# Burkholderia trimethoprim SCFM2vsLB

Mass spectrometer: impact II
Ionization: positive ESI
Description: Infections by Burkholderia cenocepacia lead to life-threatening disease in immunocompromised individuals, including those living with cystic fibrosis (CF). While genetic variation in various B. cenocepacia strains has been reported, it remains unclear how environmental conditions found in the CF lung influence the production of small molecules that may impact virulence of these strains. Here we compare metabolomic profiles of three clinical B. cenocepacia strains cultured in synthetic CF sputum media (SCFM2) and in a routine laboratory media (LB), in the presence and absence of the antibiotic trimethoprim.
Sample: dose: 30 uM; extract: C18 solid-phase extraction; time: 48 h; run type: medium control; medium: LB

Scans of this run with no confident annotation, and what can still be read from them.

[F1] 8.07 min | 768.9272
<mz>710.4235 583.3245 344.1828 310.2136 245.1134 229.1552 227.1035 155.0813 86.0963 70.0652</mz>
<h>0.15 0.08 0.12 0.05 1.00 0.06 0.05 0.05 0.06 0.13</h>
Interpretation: Fragments with one fitting formula: 86.0963 C5H12N+, 70.0652 C4H8N+. Formula: undetermined. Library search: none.

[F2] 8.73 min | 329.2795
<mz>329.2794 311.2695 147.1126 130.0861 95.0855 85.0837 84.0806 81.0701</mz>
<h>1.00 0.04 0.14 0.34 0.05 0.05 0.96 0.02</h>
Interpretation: [M+H]+ of C18H36N2O3; a weak lead is Lauroyl Lysine, CCCCCCCCCCCC(=O)NCCCCC(N)C(=O)O or something close to it.
Chance of each structure for C18H36N2O3 [M+H]+: Lauroyl Lysine, CCCCCCCCCCCC(=O)NCCCCC(N)C(=O)O 64% | Lys-C12:0, CCCCCCCCCCCC(=O)NC(CCCCN)C(=O)O 10% | none of these 26%

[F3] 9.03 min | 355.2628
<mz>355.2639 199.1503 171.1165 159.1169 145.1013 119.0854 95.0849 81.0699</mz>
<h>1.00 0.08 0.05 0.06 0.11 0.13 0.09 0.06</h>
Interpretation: Composition C24H35O2+; not identified further.
Chance of each structure: Apocholic acid, CC(CCC(=O)O)C1CCC2=C3CCC4CC(O)CCC4(C)C3CC(O)C21C as [M+H-2H2O]+ 28% | CC(C=CC=O)C1=CCC2C3CCC4CC(O)CCC4(C)C3=CCC12C as [M+H]+ 4% | none of these 68%

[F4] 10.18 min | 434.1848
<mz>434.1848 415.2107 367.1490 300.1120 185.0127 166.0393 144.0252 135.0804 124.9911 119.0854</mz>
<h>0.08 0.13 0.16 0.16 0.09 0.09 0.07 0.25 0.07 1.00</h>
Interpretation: Fragments with one fitting formula: 135.0804 C9H11O+, 119.0854 C9H11+. Formula: undetermined. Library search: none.

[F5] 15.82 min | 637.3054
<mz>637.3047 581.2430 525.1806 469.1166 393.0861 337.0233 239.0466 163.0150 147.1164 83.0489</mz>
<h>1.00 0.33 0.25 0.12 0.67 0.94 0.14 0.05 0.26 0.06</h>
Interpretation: Losses from the precursor: C4H8 to 581.2430. Tentatively CC(C)(C)c1ccc(OP2(=O)OCC3(CO2)COP(=O)(Oc2ccc(C(C)(C)C)cc2C(C)(C)C)OC3)c(C(C)(C)C)c1 (C33H50O8P2, [M+H]+).
Chance of each structure for C33H50O8P2 [M+H]+: CC(C)(C)c1ccc(OP2(=O)OCC3(CO2)COP(=O)(Oc2ccc(C(C)(C)C)cc2C(C)(C)C)OC3)c(C(C)(C)C)c1 64% | none of these 36%

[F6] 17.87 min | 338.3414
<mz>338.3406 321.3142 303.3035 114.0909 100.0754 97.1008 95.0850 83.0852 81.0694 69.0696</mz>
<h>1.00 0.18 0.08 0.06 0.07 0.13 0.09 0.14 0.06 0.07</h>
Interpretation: Losses from the precursor: NH3 to 321.3142, H2O + NH3 to 303.3035. C22H44NO+; most likely C22H43NO as [M+H]+. No structure assigned.

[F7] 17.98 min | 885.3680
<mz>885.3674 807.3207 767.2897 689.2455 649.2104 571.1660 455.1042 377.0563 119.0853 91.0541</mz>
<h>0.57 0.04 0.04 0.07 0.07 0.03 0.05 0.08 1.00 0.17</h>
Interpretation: Fragments with one fitting formula: 119.0853 C9H11+, 91.0541 C7H7+. Often a marker: 91.0541 (benzyl or tropylium); isomers are possible. Formula: undetermined. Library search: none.
